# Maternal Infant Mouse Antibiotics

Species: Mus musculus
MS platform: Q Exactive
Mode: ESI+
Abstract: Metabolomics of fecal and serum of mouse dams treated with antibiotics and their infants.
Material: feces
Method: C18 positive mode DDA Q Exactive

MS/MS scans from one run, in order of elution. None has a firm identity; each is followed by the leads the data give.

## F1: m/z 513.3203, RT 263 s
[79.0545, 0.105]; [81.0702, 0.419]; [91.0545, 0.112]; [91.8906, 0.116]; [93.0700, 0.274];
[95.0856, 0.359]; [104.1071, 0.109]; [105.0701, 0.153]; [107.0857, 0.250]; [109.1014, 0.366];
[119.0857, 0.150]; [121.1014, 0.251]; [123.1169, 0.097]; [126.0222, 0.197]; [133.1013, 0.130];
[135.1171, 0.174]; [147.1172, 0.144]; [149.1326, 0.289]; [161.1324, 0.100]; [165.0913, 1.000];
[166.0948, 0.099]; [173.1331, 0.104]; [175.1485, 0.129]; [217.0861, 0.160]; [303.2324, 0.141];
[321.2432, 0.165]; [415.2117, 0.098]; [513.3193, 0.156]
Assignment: Low-mass fragments fit 173.1331 C13H17+, 165.0913 C10H13O2+, 161.1324 C12H17+, 149.1326 C11H17+, 147.1172 C11H15+, 135.1171 C10H15+, 133.1013 C10H13+, 123.1169 C9H15+, 121.1014 C9H13+, 119.0857 C9H11+, 109.1014 C8H13+, 107.0857 C8H11+, 105.0701 C8H9+, 104.1071 C5H14NO+, 95.0856 C7H11+, 93.0700 C7H9+, 91.0545 C7H7+, 81.0702 C6H9+, 79.0545 C6H7+.

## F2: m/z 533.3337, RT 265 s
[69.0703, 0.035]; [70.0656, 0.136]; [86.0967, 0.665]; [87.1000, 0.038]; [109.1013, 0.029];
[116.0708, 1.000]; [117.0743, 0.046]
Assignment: Low-mass fragments fit 116.0708 C5H10NO2+, 86.0967 C5H12N+, 70.0656 C4H8N+. Formula candidates: C28H45N4O6+, score 0.08.

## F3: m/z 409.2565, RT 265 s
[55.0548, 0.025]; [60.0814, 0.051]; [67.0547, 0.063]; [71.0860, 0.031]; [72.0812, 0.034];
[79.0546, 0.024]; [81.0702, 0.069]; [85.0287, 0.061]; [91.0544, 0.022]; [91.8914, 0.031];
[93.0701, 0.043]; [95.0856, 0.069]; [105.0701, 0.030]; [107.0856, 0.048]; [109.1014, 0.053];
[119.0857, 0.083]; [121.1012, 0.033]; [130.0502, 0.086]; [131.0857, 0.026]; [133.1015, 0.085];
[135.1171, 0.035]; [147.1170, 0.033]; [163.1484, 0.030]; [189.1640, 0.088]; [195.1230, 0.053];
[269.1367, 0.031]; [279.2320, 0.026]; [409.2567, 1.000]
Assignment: Low-mass fragments fit 163.1484 C12H19+, 147.1170 C11H15+, 135.1171 C10H15+, 133.1015 C10H13+, 131.0857 C10H11+, 130.0502 C5H8NO3+, 121.1012 C9H13+, 119.0857 C9H11+, 109.1014 C8H13+, 107.0856 C8H11+, 105.0701 C8H9+, 95.0856 C7H11+, 93.0701 C7H9+, 91.0544 C7H7+, 85.0287 C4H5O2+, 81.0702 C6H9+, 79.0546 C6H7+, 72.0812 C4H10N+, 71.0860 C5H11+, 67.0547 C5H7+, 60.0814 C3H10N+, 55.0548 C4H7+. Possible markers: 91.0544 (benzyl or tropylium), 85.0287 (the acylcarnitine marker).

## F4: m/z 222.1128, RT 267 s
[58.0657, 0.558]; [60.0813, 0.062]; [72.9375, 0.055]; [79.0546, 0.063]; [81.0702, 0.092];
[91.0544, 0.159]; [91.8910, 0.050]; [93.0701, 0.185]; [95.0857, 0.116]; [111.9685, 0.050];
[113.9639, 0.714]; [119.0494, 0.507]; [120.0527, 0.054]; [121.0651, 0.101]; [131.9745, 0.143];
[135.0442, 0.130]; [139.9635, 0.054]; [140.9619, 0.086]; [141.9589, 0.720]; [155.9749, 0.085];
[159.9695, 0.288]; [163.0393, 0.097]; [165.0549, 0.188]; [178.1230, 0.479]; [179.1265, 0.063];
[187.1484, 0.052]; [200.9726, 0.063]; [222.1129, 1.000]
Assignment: Tentative composition C12H16NO3+. Confidence 0.85.
Annotated peaks: 58.0657 C3H8N+; 60.0813 C3H10N+; 79.0546 C6H7+; 81.0702 C6H9+; 91.0544 C7H7+; 93.0701 C7H9+; 95.0857 C7H11+; 119.0494 C8H7O+; 121.0651 C8H9O+; 135.0442 C8H7O2+; 163.0393 C9H7O3+; 165.0549 C9H9O3+; 178.1230 C11H16NO+; 222.1129 C12H16NO3+ precursor

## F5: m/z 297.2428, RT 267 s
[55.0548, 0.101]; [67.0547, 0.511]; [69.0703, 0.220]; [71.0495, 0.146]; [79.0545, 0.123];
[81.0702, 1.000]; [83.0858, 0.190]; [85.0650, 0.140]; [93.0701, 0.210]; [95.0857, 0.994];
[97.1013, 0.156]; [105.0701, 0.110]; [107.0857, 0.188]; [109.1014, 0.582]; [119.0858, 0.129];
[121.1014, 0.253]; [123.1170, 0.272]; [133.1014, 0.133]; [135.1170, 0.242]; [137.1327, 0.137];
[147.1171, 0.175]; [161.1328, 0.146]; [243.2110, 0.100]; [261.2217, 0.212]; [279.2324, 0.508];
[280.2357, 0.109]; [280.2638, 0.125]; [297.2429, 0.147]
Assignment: A weak lead: FA 18:1;O2, C18H34O4, [M+H-H2O]+. Confidence 0.55.
Annotated peaks: 55.0548 C4H7+; 67.0547 C5H7+; 69.0703 C5H9+; 71.0495 C4H7O+; 79.0545 C6H7+; 81.0702 C6H9+; 83.0858 C6H11+; 85.0650 C5H9O+; 93.0701 C7H9+; 95.0857 C7H11+; 97.1013 C7H13+; 105.0701 C8H9+; 107.0857 C8H11+; 109.1014 C8H13+; 119.0858 C9H11+; 121.1014 C9H13+; 123.1170 C9H15+; 133.1014 C10H13+; 135.1170 C10H15+; 137.1327 C10H17+; 147.1171 C11H15+; 161.1328 C12H17+; 243.2110 C18H27+; 261.2217 C18H29O+; 279.2324 C18H31O2+; 297.2429 C18H33O3+ precursor

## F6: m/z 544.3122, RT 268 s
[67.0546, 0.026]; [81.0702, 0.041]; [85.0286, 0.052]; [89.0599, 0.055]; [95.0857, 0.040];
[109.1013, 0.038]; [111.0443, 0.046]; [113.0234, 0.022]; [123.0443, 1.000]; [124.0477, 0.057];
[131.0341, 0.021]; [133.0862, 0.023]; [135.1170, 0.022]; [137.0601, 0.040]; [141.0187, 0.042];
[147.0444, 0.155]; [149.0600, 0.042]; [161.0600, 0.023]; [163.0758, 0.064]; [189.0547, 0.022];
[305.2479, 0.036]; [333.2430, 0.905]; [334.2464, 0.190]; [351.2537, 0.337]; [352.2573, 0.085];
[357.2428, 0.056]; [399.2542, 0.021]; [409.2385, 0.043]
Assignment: Ion C27H46NO10+, likely [M+NH4]+ of C27H42O10; structure open. Confidence 0.86.
Candidates for C27H42O10 [M+NH4]+, with the chance of each: O=C(O)CCCCCCCCCCCCCCc1cc(O)cc(OC2OC(C(=O)O)C(O)C(O)C2O)c1 (in silico) 0.15; something else 0.85
Annotated peaks: 81.0702 C6H9+; 85.0286 C4H5O2+; 89.0599 C4H9O2+; 111.0443 C6H7O2+; 123.0443 C7H7O2+; 141.0187 C6H5O4+; 147.0444 C9H7O2+; 149.0600 C9H9O2+; 163.0758 C10H11O2+; 333.2430 C21H33O3+; 351.2537 C21H35O4+; 409.2385 C26H33O4+

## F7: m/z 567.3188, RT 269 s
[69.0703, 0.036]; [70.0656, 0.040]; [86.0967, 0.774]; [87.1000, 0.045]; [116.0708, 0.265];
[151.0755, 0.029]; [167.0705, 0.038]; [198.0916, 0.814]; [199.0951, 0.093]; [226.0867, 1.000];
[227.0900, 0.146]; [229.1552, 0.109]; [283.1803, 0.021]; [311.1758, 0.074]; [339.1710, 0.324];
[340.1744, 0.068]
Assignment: Low-mass fragments fit 116.0708 C5H10NO2+, 86.0967 C5H12N+. Possible markers: 86.0967 (leucine or isoleucine immonium). Formula candidates: C31H43N4O6+, score 0.21.

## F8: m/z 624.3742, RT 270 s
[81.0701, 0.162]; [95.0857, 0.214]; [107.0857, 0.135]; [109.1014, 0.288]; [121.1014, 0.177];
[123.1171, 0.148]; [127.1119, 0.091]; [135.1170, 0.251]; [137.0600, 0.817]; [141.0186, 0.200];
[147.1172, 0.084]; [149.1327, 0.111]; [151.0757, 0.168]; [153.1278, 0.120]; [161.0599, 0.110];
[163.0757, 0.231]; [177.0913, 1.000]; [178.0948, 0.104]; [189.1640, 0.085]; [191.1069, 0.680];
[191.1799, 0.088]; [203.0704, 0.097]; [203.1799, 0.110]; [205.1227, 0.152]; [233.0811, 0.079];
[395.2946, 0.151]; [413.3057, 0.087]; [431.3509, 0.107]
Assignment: Low-mass fragments fit 153.1278 C10H17O+, 151.0757 C9H11O2+, 149.1327 C11H17+, 147.1172 C11H15+, 141.0186 C6H5O4+, 137.0600 C8H9O2+, 135.1170 C10H15+, 127.1119 C8H15O+, 123.1171 C9H15+, 121.1014 C9H13+, 109.1014 C8H13+, 107.0857 C8H11+, 95.0857 C7H11+, 81.0701 C6H9+. Formula candidates: C33H54NO10+, score 0.41. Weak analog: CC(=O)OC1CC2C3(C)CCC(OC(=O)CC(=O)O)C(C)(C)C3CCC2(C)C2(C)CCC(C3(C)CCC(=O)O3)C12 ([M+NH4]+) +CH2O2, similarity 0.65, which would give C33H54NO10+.

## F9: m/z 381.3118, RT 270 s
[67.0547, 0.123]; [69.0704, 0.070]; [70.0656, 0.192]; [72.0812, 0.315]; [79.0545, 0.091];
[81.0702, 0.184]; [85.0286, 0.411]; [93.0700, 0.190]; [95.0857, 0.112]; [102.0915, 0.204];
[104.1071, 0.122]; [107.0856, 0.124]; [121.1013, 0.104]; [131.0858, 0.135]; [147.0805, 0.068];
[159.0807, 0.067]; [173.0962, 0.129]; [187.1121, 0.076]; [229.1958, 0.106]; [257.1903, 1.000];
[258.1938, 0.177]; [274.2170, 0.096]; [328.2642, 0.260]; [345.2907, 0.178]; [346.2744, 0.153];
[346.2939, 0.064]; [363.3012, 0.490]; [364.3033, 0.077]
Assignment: Tentative composition C22H41N2O3+. Confidence 0.50.
Annotated peaks: 67.0547 C5H7+; 69.0704 C5H9+; 70.0656 C4H8N+; 72.0812 C4H10N+; 79.0545 C6H7+; 81.0702 C6H9+; 85.0286 C4H5O2+; 93.0700 C7H9+; 95.0857 C7H11+; 102.0915 C5H12NO+; 104.1071 C5H14NO+; 107.0856 C8H11+; 121.1013 C9H13+; 131.0858 C10H11+; 147.0805 C10H11O+; 159.0807 C11H11O+; 173.0962 C12H13O+; 187.1121 C13H15O+; 328.2642 C22H34NO+; 345.2907 C22H37N2O+; 346.2744 C22H36NO2+; 363.3012 C22H39N2O2+

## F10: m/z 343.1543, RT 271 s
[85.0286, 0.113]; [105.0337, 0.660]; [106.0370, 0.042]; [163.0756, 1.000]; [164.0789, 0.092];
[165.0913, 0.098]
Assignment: [M+H]+ of C20H22O5; probably Di(propylene glycol) dibenzoate, CC(COCC(C)OC(=O)c1ccccc1)OC(=O)c1ccccc1 or a near isomer. Class: Benzene and substituted derivatives. Confidence 0.83.
Candidates for C20H22O5 [M+H]+, with the chance of each: Di(propylene glycol) dibenzoate, CC(COCC(C)OC(=O)c1ccccc1)OC(=O)c1ccccc1 0.30; 2-(2-benzoyloxypropoxy)propyl benzoate, CC(COC(=O)c1ccccc1)OCC(C)OC(=O)c1ccccc1 0.11; 3-(3-benzoyloxypropoxy)propyl benzoate, O=C(OCCCOCCCOC(=O)c1ccccc1)c1ccccc1 0.10; 2-(1-benzoyloxypropan-2-yloxy)propyl benzoate, CC(COC(=O)c1ccccc1)OC(C)COC(=O)c1ccccc1 0.09; something else 0.40
Annotated peaks: 85.0286 C4H5O2+; 105.0337 C7H5O+; 163.0756 C10H11O2+; 165.0913 C10H13O2+

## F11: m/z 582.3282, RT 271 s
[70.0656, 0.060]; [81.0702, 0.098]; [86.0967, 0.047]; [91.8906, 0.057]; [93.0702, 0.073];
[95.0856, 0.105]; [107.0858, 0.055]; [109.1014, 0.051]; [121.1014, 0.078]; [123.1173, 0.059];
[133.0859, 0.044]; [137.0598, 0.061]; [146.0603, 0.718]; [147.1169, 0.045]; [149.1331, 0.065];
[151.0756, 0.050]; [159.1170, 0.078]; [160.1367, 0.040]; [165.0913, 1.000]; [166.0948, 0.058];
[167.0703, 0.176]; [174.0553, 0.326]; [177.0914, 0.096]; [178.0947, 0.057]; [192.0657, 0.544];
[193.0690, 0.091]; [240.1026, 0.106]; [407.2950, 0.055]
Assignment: Formula candidates: C30H48NO10+, score 0.79. Under C30H48NO10+: fragment formulas: 407.2950 C28H39O2+, 240.1026 C15H14NO2+, 192.0657 C10H10NO3+, 177.0914 C11H13O2+, 174.0553 C10H8NO2+, 167.0703 C9H11O3+, 165.0913 C10H13O2+, 159.1170 C12H15+, 151.0756 C9H11O2+, 149.1331 C11H17+, 147.1169 C11H15+, 137.0598 C8H9O2+, 133.0859 C6H13O3+, 123.1173 C9H15+, 121.1014 C9H13+, 109.1014 C8H13+, 107.0858 C8H11+, 95.0856 C7H11+, 93.0702 C7H9+, 81.0702 C6H9+.

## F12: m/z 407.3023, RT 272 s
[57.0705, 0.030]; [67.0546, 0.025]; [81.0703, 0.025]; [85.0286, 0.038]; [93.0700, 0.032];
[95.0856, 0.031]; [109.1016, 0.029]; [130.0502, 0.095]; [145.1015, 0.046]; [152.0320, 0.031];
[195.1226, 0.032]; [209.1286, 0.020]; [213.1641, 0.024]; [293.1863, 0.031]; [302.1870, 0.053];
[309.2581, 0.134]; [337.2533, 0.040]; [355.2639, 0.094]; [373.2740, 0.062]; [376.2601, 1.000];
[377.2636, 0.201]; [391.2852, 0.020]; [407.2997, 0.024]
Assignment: Neutral losses: CH5N to 376.2601. Low-mass fragments fit 130.0502 C5H8NO3+. Formula candidates: C22H39N4O3+, score 0.15.

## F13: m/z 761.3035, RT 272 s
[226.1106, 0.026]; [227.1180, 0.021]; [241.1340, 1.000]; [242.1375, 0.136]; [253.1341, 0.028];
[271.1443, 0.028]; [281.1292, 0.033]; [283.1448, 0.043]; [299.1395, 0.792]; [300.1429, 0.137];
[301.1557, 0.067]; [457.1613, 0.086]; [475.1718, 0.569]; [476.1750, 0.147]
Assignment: Ion C39H45N4O12+, likely [M+H]+ of C39H44N4O12; structure open. Class: Tetrapyrroles and derivatives. Confidence 0.93.
Candidates for C39H44N4O12 [M+H]+, with the chance of each: Bilirubin glucuronide, C=CC1=C(C)C(=Cc2[nH]c(Cc3[nH]c(C=C4NC(=O)C(C)=C4C=C)c(C)c3CCC(=O)O)c(CCC(=O)OC3OC(C(=O)O)C(O)C(O)C3O)c2C)NC1=O 0.25; mono(glucosyluronic acid)bilirubin, C=CC1=C(C)C(=Cc2[nH]c(Cc3[nH]c(C=C4NC(=O)C(C)=C4C=C)c(C)c3CCC(=O)OC3OC(C(=O)O)C(O)C(O)C3O)c(CCC(=O)O)c2C)NC1=O 0.21; C=CC1=C(C)C(=Cc2[nH]c(Cc3[nH]c(C=C4NC(=O)C(C)=C4C=C)c(C)c3CCC(=O)O)c(CCC(=O)OC3C(O)OC(C(=O)O)C(O)C3O)c2C)NC1=O 0.06; something else 0.48
Annotated peaks: 241.1340 C15H17N2O+; 283.1448 C17H19N2O2+; 299.1395 C17H19N2O3+; 301.1557 C17H21N2O3+; 457.1613 C23H25N2O8+; 475.1718 C23H27N2O9+

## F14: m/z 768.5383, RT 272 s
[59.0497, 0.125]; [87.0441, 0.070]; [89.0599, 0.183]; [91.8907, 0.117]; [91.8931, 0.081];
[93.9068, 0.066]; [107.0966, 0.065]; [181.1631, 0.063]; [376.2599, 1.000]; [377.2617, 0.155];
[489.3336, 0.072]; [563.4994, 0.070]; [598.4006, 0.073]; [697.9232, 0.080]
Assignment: [2M+NH4]+ of C21H33N3O3, probably CC(C)(C)C(=O)Nc1cc(NC(=O)C(C)(C)C)cc(NC(=O)C(C)(C)C)c1. This ion alone may not settle the call. Confidence 0.70.
Annotated peaks: 59.0497 C3H7O+; 87.0441 C4H7O2+; 376.2599 C21H34N3O3+

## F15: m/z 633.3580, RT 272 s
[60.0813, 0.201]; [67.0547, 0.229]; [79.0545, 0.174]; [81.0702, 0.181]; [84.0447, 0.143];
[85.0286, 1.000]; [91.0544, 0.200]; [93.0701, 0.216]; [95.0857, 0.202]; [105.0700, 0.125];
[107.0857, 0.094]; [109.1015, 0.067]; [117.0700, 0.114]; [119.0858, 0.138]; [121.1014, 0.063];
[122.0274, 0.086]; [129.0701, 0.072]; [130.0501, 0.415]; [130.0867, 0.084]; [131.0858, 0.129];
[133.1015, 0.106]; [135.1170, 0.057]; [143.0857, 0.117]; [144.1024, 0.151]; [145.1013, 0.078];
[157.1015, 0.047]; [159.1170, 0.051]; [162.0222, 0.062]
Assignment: Low-mass fragments fit 159.1170 C12H15+, 145.1013 C11H13+, 144.1024 C7H14NO2+, 143.0857 C11H11+, 135.1170 C10H15+, 133.1015 C10H13+, 131.0858 C10H11+, 130.0867 C6H12NO2+, 130.0501 C5H8NO3+, 129.0701 C10H9+, 121.1014 C9H13+, 119.0858 C9H11+, 117.0700 C9H9+, 109.1015 C8H13+, 107.0857 C8H11+, 105.0700 C8H9+, 95.0857 C7H11+, 93.0701 C7H9+, 91.0544 C7H7+, 85.0286 C4H5O2+, 84.0447 C4H6NO+, 81.0702 C6H9+, 79.0545 C6H7+, 67.0547 C5H7+, 60.0813 C3H10N+. Possible markers: 91.0544 (benzyl or tropylium), 85.0286 (the acylcarnitine marker). Formula candidates: C34H53N2O7S+, score 0.44.

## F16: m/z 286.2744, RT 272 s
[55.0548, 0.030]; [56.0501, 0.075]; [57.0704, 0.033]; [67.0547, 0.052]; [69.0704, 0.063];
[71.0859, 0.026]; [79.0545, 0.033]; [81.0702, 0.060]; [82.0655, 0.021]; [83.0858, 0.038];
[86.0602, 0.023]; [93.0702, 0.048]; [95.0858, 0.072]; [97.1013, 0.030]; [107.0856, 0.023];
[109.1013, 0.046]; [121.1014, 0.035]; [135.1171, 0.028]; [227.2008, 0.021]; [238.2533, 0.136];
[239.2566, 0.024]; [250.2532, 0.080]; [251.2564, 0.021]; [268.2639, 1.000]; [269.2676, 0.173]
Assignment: Ion C17H36NO2+, likely [M+H]+ of C17H35NO2; structure open. Class: Organooxygen compounds. Confidence 0.96.
Annotated peaks: 56.0501 C3H6N+; 67.0547 C5H7+; 69.0704 C5H9+; 81.0702 C6H9+; 93.0702 C7H9+; 95.0858 C7H11+; 109.1013 C8H13+; 238.2533 C16H32N+; 250.2532 C17H32N+; 268.2639 C17H34NO+

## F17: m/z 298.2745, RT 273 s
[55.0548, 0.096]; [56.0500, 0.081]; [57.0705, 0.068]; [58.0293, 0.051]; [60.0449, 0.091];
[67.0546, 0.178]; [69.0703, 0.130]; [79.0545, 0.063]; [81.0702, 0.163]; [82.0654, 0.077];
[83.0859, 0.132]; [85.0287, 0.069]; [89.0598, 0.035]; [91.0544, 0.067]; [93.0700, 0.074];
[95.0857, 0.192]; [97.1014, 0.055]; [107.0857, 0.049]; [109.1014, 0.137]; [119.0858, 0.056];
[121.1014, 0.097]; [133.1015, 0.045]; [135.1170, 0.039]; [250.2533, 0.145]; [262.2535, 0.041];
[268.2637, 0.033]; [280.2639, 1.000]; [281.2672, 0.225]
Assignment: Ion C18H36NO2+, likely [M+H]+ of C18H35NO2; structure open. Confidence 0.91.
Annotated peaks: 55.0548 C4H7+; 56.0500 C3H6N+; 57.0705 C4H9+; 58.0293 C2H4NO+; 60.0449 C2H6NO+; 67.0546 C5H7+; 69.0703 C5H9+; 79.0545 C6H7+; 81.0702 C6H9+; 82.0654 C5H8N+; 83.0859 C6H11+; 85.0287 C4H5O2+; 91.0544 C7H7+; 93.0700 C7H9+; 95.0857 C7H11+; 97.1014 C7H13+; 107.0857 C8H11+; 109.1014 C8H13+; 119.0858 C9H11+; 121.1014 C9H13+; 133.1015 C10H13+; 250.2533 C17H32N+; 262.2535 C18H32N+; 280.2639 C18H34NO+

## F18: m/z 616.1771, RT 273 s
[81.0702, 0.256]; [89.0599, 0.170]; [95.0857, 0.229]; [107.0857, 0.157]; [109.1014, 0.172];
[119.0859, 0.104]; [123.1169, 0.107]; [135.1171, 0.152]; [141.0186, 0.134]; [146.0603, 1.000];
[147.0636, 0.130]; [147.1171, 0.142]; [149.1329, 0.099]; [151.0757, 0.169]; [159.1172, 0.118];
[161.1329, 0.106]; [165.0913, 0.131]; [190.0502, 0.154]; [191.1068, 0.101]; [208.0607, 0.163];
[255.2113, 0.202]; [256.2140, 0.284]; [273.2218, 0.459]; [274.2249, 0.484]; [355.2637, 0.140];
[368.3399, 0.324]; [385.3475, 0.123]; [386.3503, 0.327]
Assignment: Low-mass fragments fit 165.0913 C10H13O2+, 161.1329 C12H17+, 159.1172 C12H15+, 151.0757 C9H11O2+, 149.1329 C11H17+, 147.1171 C11H15+, 141.0186 C6H5O4+, 135.1171 C10H15+, 123.1169 C9H15+, 119.0859 C9H11+, 109.1014 C8H13+, 107.0857 C8H11+, 95.0857 C7H11+, 89.0599 C4H9O2+, 81.0702 C6H9+. Possible markers: 89.0599 (polyethylene glycol unit).

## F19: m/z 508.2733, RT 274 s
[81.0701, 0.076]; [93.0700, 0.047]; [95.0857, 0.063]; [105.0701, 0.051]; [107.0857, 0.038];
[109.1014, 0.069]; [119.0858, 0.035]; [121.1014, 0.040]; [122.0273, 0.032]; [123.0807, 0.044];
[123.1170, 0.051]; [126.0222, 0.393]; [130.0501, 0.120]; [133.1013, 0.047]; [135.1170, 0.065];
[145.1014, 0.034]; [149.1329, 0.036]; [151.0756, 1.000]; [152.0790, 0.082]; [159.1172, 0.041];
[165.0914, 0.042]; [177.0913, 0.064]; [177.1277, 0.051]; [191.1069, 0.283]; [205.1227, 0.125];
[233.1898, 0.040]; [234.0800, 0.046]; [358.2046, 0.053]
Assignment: Ion C27H42NO6S+, likely [M+H]+ of C27H41NO6S; structure open. Class: Prenol lipids. Confidence 0.90.
Candidates for C27H41NO6S [M+H]+, with the chance of each: CC(=CCCC1(C)CCc2cc(O)c(C)c(C)c2O1)CCC=C(C)CCC(=O)NCCS(=O)(=O)O (in silico) 0.21; something else 0.79
Annotated peaks: 81.0701 C6H9+; 93.0700 C7H9+; 95.0857 C7H11+; 105.0701 C8H9+; 109.1014 C8H13+; 121.1014 C9H13+; 123.0807 C8H11O+; 123.1170 C9H15+; 126.0222 C2H8NO3S+; 130.0501 C5H8NO3+; 133.1013 C10H13+; 135.1170 C10H15+; 151.0756 C9H11O2+; 159.1172 C12H15+; 165.0914 C10H13O2+; 177.0913 C11H13O2+; 177.1277 C12H17O+; 191.1069 C12H15O2+; 205.1227 C13H17O2+; 233.1898 C16H25O+; 234.0800 C9H16NO4S+; 358.2046 C18H32NO4S+
